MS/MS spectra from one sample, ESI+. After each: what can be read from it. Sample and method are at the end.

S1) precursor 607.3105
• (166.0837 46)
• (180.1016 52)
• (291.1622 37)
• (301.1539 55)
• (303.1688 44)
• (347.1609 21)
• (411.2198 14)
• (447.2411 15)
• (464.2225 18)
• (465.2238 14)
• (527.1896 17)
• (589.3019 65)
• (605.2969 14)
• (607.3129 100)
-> Best ion formula, uncertain: C33H43N4O7+. Likely class: Tetrapyrroles and derivatives. A better scan would help confirm this. (p = 0.86). RT 296 s.
Fragment ions: 607.3129 precursor; 589.3019 C33H41N4O6+ (H2O lost); 465.2238 C28H33O6+; 464.2225 C31H30NO3+; 447.2411 C31H31N2O+; 411.2198 C19H31N4O6+; 303.1688 C17H23N2O3+; 301.1539 C17H21N2O3+; 291.1622 C11H23N4O5+; 180.1016 C10H14NO2+

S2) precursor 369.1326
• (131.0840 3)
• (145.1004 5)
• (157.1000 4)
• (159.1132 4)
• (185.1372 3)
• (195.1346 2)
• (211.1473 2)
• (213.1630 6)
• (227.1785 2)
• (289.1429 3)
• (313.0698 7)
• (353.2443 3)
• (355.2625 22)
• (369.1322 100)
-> Best ion formula, uncertain: C16H26NaO6S+. Another ion of the same compound would help confirm this. RT 294 s.

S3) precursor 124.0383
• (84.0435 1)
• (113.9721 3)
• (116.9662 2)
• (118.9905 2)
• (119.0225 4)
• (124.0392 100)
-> Best ion formula, uncertain: C6H6NO2+. A better scan would help confirm this. RT 313 s.

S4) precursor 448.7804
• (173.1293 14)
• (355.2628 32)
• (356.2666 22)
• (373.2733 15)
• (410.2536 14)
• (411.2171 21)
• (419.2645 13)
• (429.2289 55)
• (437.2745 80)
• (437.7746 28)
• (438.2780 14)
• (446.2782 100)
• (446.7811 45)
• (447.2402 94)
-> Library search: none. No confident formula. RT 316 s.

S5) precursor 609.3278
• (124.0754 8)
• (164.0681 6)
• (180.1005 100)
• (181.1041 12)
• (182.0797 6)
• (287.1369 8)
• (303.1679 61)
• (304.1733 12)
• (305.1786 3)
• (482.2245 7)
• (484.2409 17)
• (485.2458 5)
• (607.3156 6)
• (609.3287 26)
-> Likely formula C33H44N4O7 ([M+H]+, ion C33H45N4O7+). Likely class: Tetrapyrroles and derivatives. (p = 0.85). RT 281 s.
Fragment ions: 609.3287 precursor; 484.2409 C26H34N3O6+; 482.2245 C26H32N3O6+; 303.1679 C17H23N2O3+; 287.1369 C16H19N2O3+; 182.0797 C9H12NO3+; 180.1005 C10H14NO2+; 124.0754 C7H10NO+
Ranked candidates for C33H44N4O7 [M+H]+: CCC1=C(C)C(Cc2[nH]c(Cc3[nH]c(CC4NC(=O)C(C)=C4CCO)c(C)c3CCC(=O)O)c(CCC(=O)O)c2C)NC1=O: 30%; CC=C1C(=O)NC(Cc2[nH]c(Cc3[nH]c(=CC4NC(=O)C(C)C4CC)c(=CO)c3CCC(=O)O)c(CCC(=O)O)c2C)C1C: 4%; CCC1C(=O)NC(Cc2[nH]c(Cc3[nH]c(C=C4NC(=O)C(C)C4CC)c(C)c3CCC(=O)O)c(CCC(=O)O)c2C)C1=CO: 4%; other: 62%

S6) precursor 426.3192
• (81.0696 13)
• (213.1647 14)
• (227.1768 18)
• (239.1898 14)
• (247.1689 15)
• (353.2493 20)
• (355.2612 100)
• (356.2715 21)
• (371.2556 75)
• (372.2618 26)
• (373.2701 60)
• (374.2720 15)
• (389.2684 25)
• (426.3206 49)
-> Tentatively cholic acid, CC(CCC(=O)O)C1CCC2C3C(O)CC4CC(O)CCC4(C)C3CC(O)C12C or a related isomer (C24H40O5, [M+NH4]+). Likely class: Steroids and steroid derivatives. (p = 0.56). RT 322 s.
Fragment ions: 426.3206 precursor; 373.2701 C24H37O3+ (2 H2O + NH3 lost); 355.2612 C24H35O2+ (H9NO3 lost); 227.1768 C17H23+; 81.0696 C6H9+
Ranked candidates for C24H40O5 [M+NH4]+: cholic acid, CC(CCC(=O)O)C1CCC2C3C(O)CC4CC(O)CCC4(C)C3CC(O)C12C: 10%; 1,3,12-Trihydroxycholan-24-oic acid, CC(CCC(=O)O)C1CCC2C3CCC4CC(O)CC(O)C4(C)C3CC(O)C12C: 6%; 1beta,3alpha,7alpha-Trihydroxy-5beta-cholan-24-oic Acid, CC(CCC(=O)O)C1CCC2C3C(O)CC4CC(O)CC(O)C4(C)C3CCC12C: 5%; avicholic acid, CC(CCC(=O)O)C1C(O)CC2C3C(O)CC4CC(O)CCC4(C)C3CCC21C: 4%; other: 75%

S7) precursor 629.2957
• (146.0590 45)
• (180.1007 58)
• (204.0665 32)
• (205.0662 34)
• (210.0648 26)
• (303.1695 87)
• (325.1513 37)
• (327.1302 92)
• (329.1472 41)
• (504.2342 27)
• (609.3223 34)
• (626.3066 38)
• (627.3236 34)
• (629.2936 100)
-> Likely formula C33H42N4O7 ([M+Na]+, ion C33H42N4NaO7+). Likely class: Tetrapyrroles and derivatives. Another ion of the same compound would help confirm this. (p = 0.78). RT 275 s.
Fragment ions: 629.2936 precursor; 210.0648 C12H8N3O+; 205.0662 C6H14NaO6+; 180.1007 C10H14NO2+; 146.0590 C9H8NO+

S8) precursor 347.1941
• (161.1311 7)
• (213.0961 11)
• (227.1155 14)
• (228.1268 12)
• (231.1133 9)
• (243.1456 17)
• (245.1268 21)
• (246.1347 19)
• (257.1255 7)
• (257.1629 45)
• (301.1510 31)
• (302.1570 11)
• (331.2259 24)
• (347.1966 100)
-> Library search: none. No confident formula. Losses from the precursor: C2H6O to 301.1510. RT 271 s.

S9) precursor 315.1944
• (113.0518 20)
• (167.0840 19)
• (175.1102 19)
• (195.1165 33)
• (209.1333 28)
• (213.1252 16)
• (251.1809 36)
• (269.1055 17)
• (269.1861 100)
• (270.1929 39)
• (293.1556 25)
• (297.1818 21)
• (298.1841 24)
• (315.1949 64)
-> Likely formula C20H26O3 ([M+H]+, ion C20H27O3+). RT 309 s.

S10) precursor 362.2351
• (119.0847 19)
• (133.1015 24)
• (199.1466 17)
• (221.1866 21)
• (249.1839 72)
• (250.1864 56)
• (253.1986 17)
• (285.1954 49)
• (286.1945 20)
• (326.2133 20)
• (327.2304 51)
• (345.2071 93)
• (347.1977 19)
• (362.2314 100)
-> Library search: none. No confident formula. Losses from the precursor: NH3 to 345.2071, 2 H2O to 326.2133. Fragments with one fitting formula: 133.1015 C10H13+. RT 301 s.

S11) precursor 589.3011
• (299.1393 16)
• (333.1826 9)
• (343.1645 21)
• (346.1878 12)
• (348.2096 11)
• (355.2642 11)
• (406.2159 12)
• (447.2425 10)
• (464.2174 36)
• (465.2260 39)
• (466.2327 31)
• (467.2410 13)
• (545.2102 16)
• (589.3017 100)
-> Best ion formula, uncertain: C33H41N4O6+. Likely class: Tetrapyrroles and derivatives. (p = 0.59). RT 295 s.
Fragment ions: 589.3017 precursor; 465.2260 C28H33O6+; 406.2159 C29H28NO+; 355.2642 C24H35O2+; 348.2096 C15H30N3O6+; 346.1878 C22H24N3O+; 333.1826 C23H25O2+
Ranked candidates for C33H40N4O6 [M+H]+: C=CC1=C(C)C(CC2=NC(=Cc3[nH]c(CC4NC(=O)C(C)=C4CC)c(C)c3CCC(=O)O)C(CCC(=O)O)=C2C)NC1=O: 38%; other: 62%

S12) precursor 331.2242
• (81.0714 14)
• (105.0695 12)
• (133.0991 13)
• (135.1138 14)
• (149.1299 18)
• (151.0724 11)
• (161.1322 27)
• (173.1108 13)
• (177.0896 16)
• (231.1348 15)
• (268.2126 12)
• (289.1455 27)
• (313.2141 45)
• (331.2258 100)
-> Composition C21H31O3+; not identified further. A better scan would help confirm this. RT 271 s.

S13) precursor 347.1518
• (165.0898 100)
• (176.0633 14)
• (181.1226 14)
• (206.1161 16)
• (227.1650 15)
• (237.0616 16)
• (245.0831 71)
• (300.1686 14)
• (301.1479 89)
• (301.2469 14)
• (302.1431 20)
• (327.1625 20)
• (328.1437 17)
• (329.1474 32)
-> Likely formula C16H26O6S ([M+H]+, ion C16H27O6S+). A better scan would help confirm this. (p = 0.77). RT 294 s.
Fragment ions: 301.1479 C15H25O4S+ (CH2O2 lost); 245.0831 C11H17O4S+; 227.1650 C13H23O3+; 181.1226 C11H17O2+; 165.0898 C10H13O2+

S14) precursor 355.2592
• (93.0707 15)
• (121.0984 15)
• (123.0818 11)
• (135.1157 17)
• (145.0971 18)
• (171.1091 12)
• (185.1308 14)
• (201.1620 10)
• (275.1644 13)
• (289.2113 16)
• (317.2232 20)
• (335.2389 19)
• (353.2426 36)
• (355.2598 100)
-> Composition C24H35O2+; not identified further. A better scan would help confirm this. RT 313 s.

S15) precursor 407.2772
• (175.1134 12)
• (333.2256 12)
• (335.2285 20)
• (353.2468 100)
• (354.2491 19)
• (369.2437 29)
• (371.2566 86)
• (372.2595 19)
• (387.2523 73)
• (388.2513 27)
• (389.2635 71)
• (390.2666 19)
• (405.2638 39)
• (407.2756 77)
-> Likely formula C24H38O5 ([M+H]+, ion C24H39O5+). RT 299 s.

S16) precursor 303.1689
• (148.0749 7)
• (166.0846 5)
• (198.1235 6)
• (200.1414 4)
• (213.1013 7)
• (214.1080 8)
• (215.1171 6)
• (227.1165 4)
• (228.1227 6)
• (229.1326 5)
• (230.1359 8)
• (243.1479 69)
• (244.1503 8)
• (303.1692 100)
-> Likely formula C17H22N2O3 ([M+H]+, ion C17H23N2O3+). (p = 0.83). RT 299 s.
Fragment ions: 303.1692 precursor; 243.1479 C15H19N2O+ (C2H4O2 lost); 229.1326 C14H17N2O+ (C3H6O2 lost); 227.1165 C14H15N2O+ (C3H8O2 lost); 215.1171 C13H15N2O+ (C4H8O2 lost); 213.1013 C13H13N2O+ (C4H10O2 lost); 200.1414 C14H18N+; 166.0846 C9H12NO2+; 148.0749 C9H10NO+
Ranked candidates for C17H22N2O3 [M+H]+: CCC1=C(C)C(=O)NC1=Cc1[nH]c(C)c(CCC(=O)O)c1C: 8%; CCC1=C(C)C(=O)NC1=Cc1[nH]c(C)c(CC(=O)OC)c1C: 3%; other: 89%

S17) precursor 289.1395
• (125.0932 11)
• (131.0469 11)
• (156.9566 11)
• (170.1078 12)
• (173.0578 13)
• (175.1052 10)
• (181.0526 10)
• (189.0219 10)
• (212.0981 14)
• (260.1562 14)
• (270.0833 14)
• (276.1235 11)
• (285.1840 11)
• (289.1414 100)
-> Best ion formula, uncertain: C15H22NaO4+. A better scan would help confirm this. RT 272 s.

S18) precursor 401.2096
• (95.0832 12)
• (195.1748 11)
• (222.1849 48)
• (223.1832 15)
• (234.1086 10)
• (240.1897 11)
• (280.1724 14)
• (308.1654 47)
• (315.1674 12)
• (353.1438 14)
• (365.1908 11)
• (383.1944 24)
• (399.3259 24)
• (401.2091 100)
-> Likely formula C19H32N2O5S ([M+H]+, ion C19H33N2O5S+). A better scan would help confirm this. (p = 0.75). RT 321 s.
Fragment ions: 401.2091 precursor; 383.1944 C19H31N2O4S+ (H2O lost); 365.1908 C19H29N2O3S+ (2 H2O lost); 315.1674 C18H23N2O3+ (CH10O2S lost); 308.1654 C17H26NO2S+ (C2H7NO3 lost); 280.1724 C16H26NOS+; 222.1849 C14H24NO+; 195.1748 C13H23O+

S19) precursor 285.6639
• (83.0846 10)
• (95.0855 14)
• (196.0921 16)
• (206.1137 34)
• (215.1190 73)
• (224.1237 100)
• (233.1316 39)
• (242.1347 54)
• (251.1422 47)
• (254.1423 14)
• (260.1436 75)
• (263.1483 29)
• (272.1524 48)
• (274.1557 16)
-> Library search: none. No confident formula. Fragments with one fitting formula: 83.0846 C6H11+. RT 302 s.

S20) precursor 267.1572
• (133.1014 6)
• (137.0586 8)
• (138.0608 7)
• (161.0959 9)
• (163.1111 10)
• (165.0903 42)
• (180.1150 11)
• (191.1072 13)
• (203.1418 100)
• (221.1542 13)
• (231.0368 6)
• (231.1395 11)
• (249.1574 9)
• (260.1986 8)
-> Likely formula C15H22O4 ([M+H]+, ion C15H23O4+). (p = 0.81). RT 271 s.
Fragment ions: 221.1542 C14H21O2+ (CH2O2 lost); 203.1418 C14H19O+ (CH2O2 + H2O lost); 191.1072 C12H15O2+ (C3H8O2 lost); 165.0903 C10H13O2+; 163.1111 C11H15O+; 161.0959 C11H13O+; 137.0586 C8H9O2+; 133.1014 C10H13+

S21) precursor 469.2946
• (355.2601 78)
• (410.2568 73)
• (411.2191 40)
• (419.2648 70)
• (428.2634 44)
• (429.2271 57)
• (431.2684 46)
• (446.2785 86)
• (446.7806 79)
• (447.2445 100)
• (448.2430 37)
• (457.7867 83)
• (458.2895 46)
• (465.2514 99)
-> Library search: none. No confident formula. RT 305 s.

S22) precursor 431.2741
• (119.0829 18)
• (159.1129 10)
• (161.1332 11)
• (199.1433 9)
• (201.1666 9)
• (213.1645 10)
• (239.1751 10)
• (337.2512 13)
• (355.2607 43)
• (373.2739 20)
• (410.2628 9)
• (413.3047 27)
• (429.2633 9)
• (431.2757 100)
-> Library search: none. No confident formula. RT 316 s.

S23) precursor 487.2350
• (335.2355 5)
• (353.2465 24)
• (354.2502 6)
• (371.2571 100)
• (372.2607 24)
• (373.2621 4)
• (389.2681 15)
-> Likely formula C24H38O8S ([M+H]+, ion C24H39O8S+). Likely class: Steroids and steroid derivatives. (p = 0.79). RT 280 s.
Fragment ions: 389.2681 C24H37O4+ (H2O4S lost); 371.2571 C21H39O3S+; 353.2465 C21H37O2S+; 335.2355 C21H35OS+
Ranked candidates for C24H38O8S [M+H]+: CC(CCC(=O)O)C1CCC2C3C(OS(=O)(=O)O)CC4CC(=O)CCC4(C)C3CC(O)C12C: 32%; CC(CCC(=O)O)C1CCC2C3C(O)CC4CC(=O)CCC4(C)C3CC(OS(=O)(=O)O)C12C (in silico): 4%; CC(CCC(=O)O)C1CCC2C3C(O)C=C4CC(OS(=O)(=O)O)CCC4(C)C3CC(O)C12C (in silico): 3%; other: 61%

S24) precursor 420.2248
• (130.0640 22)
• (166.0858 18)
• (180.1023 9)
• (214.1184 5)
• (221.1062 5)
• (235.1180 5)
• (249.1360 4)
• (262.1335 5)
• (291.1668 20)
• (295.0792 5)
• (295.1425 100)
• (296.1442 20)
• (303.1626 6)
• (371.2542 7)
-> Best ion formula, uncertain: C25H30N3O3+. (p = 0.82). RT 322 s.
Fragment ions: 295.1425 C18H19N2O2+; 291.1668 C16H23N2O3+; 262.1335 C17H16N3+; 249.1360 C17H17N2+; 221.1062 C15H13N2+; 214.1184 C9H16N3O3+; 180.1023 C10H14NO2+; 166.0858 C9H12NO2+; 130.0640 C9H8N+

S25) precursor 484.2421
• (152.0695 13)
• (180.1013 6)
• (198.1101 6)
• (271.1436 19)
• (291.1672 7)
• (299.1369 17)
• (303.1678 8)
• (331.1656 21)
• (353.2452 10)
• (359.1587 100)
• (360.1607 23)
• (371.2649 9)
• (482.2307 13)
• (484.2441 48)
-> Best ion formula, uncertain: C26H34N3O6+. (p = 0.66). RT 272 s.
Fragment ions: 484.2441 precursor; 359.1587 C19H23N2O5+; 353.2452 C24H33O2+; 303.1678 C17H23N2O3+; 299.1369 C17H19N2O3+; 291.1672 C16H23N2O3+; 271.1436 C16H19N2O2+; 198.1101 C10H16NO3+; 180.1013 C10H14NO2+; 152.0695 C8H10NO2+

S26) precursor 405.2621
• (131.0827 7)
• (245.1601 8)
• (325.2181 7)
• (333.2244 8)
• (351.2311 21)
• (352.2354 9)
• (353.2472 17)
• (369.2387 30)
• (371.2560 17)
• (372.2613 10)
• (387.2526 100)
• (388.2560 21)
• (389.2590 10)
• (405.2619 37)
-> Likely formula C24H36O5 ([M+H]+, ion C24H37O5+). Likely class: Steroids and steroid derivatives. (p = 0.73). RT 298 s.
Fragment ions: 405.2619 precursor; 387.2526 C24H35O4+ (H2O lost); 369.2387 C24H33O3+ (2 H2O lost); 351.2311 C24H31O2+ (3 H2O lost)
Ranked candidates for C24H36O5 [M+H]+: 3alpha-Hydroxy-1,7-dioxo-5beta-cholan-24-oic Acid, CC(CCC(=O)O)C1CCC2C3C(=O)CC4CC(O)CC(=O)C4(C)C3CCC12C: 5%; CC(CCC(=O)O)C1CCC2C3C(=O)C(O)C4CC(=O)CCC4(C)C3CCC12C: 5%; other: 90%

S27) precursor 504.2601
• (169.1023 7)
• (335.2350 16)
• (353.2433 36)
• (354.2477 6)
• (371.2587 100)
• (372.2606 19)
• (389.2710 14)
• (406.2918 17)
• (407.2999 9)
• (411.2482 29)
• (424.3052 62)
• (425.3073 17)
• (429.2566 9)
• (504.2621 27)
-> Best ion formula, uncertain: C24H42NO8S+. A better scan would help confirm this. (p = 0.79). RT 281 s.
Fragment ions: 504.2621 precursor; 424.3052 C24H42NO5+ (SO3 lost); 406.2918 C24H40NO4+ (H2O4S lost); 389.2710 C21H41O4S+; 371.2587 C21H39O3S+; 169.1023 C10H17S+

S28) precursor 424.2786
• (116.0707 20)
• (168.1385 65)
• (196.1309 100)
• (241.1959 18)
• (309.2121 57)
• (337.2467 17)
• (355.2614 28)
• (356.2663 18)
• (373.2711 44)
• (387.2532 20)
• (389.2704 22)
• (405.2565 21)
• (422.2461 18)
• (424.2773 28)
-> Likely formula C22H37N3O5 ([M+H]+, ion C22H38N3O5+). A better scan would help confirm this. (p = 0.76). RT 291 s.
Fragment ions: 424.2773 precursor; 337.2467 C19H33N2O3+ (C3H5NO2 lost); 241.1959 C18H25+; 196.1309 C11H18NO2+; 168.1385 C10H18NO+; 116.0707 C5H10NO2+

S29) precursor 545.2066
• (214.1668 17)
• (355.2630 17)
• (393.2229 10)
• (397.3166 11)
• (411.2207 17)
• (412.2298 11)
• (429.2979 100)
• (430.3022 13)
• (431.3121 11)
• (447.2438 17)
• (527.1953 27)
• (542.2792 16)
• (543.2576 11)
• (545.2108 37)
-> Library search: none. No confident formula. Losses from the precursor: H2O to 527.1953. RT 293 s.

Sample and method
Source: Mus musculus
MS platform: maXis
Antibiotics: none
Genotype: wild type
Treatment: high-fat diet
Method: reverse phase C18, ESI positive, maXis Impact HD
Extract: ethanol-water (9:1)
Strain: C57Bl/6
Time: 6 months
Material: feces
Health: obese only
Data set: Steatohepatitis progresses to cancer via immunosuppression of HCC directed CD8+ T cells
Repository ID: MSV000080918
